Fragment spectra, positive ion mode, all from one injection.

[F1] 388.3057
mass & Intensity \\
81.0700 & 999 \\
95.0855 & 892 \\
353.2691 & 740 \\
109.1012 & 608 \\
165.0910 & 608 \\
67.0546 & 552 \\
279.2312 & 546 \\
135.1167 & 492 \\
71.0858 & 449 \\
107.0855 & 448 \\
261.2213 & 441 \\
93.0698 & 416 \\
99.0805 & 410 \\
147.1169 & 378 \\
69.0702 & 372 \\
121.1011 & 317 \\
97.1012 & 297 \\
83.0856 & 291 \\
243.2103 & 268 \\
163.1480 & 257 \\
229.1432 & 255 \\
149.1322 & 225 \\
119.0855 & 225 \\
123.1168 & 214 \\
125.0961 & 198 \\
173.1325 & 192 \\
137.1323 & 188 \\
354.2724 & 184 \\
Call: Likely formula C21H38O5 ([M+NH4]+, ion C21H42NO5+). Estimated probability 0.99. RT = 5.2 min.
Peak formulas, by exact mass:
- 67.0546 = C5H7+
- 69.0702 = C5H9+
- 71.0858 = C5H11+
- 81.0700 = C6H9+
- 83.0856 = C6H11+
- 93.0698 = C7H9+
- 95.0855 = C7H11+
- 97.1012 = C7H13+
- 99.0805 = C6H11O+
- 107.0855 = C8H11+
- 109.1012 = C8H13+
- 119.0855 = C9H11+
- 121.1011 = C9H13+
- 123.1168 = C9H15+
- 125.0961 = C8H13O+
- 135.1167 = C10H15+
- 137.1323 = C10H17+
- 147.1169 = C11H15+
- 149.1322 = C11H17+
- 163.1480 = C12H19+
- 165.0910 = C10H13O2+
- 173.1325 = C13H17+
- 229.1432 = C12H21O4+ loss of C9H21NO
- 243.2103 = C18H27+ loss of C3H15NO5
- 261.2213 = C18H29O+ loss of C3H13NO4
- 279.2312 = C18H31O2+ loss of C3H11NO3
- 353.2691 = C21H37O4+ loss of H2O + NH3

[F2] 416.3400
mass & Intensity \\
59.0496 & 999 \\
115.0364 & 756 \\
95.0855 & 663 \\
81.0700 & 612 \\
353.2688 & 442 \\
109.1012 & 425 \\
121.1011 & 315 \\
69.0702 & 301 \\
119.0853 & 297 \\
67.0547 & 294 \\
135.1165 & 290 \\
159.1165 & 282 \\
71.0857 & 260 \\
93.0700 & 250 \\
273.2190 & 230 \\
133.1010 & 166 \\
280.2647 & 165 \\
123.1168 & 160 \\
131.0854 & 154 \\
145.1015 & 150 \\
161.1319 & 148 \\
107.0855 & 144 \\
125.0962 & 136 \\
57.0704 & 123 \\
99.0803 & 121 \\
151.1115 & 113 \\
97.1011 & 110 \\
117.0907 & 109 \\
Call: Best ion formula, uncertain: C23H46NO5+. Another ion of the same compound would help confirm this. Estimated probability 0.58. RT = 5.2 min.
Peak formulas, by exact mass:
- 57.0704 = C4H9+
- 59.0496 = C3H7O+
- 67.0547 = C5H7+
- 69.0702 = C5H9+
- 71.0857 = C5H11+
- 81.0700 = C6H9+
- 93.0700 = C7H9+
- 95.0855 = C7H11+
- 97.1011 = C7H13+
- 99.0803 = C6H11O+
- 107.0855 = C8H11+
- 109.1012 = C8H13+
- 117.0907 = C6H13O2+
- 119.0853 = C9H11+
- 121.1011 = C9H13+
- 123.1168 = C9H15+
- 125.0962 = C8H13O+
- 131.0854 = C10H11+
- 133.1010 = C10H13+
- 135.1165 = C10H15+
- 145.1015 = C11H13+
- 151.1115 = C10H15O+
- 159.1165 = C12H15+
- 161.1319 = C12H17+
- 280.2647 = C18H34NO+ loss of C5H12O4
- 353.2688 = C21H37O4+ loss of C2H9NO

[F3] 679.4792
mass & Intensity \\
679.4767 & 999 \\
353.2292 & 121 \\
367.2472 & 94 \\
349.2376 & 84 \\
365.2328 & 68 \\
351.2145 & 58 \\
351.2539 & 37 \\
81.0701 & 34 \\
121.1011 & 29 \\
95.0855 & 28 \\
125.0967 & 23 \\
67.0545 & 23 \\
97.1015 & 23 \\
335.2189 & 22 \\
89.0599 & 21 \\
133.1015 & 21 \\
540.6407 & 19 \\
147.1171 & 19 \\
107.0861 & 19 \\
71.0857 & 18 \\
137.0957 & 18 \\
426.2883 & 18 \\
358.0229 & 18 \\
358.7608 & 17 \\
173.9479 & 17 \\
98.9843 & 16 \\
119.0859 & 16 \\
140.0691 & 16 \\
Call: Fragments with one fitting formula: 147.1171 C11H15+, 133.1015 C10H13+, 125.0967 C8H13O+, 121.1011 C9H13+, 119.0859 C9H11+, 107.0861 C8H11+, 97.1015 C7H13+, 95.0855 C7H11+, 89.0599 C4H9O2+, 81.0701 C6H9+, 71.0857 C5H11+, 67.0545 C5H7+. Often a marker: 89.0599 (polyethylene glycol unit); isomers are possible. RT = 5.3 min

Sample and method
Sample origin: Mus musculus
Instrument: Q Exactive
Preparation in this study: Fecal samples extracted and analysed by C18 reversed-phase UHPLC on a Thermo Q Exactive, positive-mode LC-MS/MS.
This injection: treatment: control (no sleep disruption); material: feces; strain: C57BL/6N; medium: regular chow diet; latitude and longitude as deposited: 42.06 N, 87.67 W; time: before sleep disruption; method: C18 RP UHPLC, Q Exactive, positive mode
Dataset: ONR MouseStudy
Accession: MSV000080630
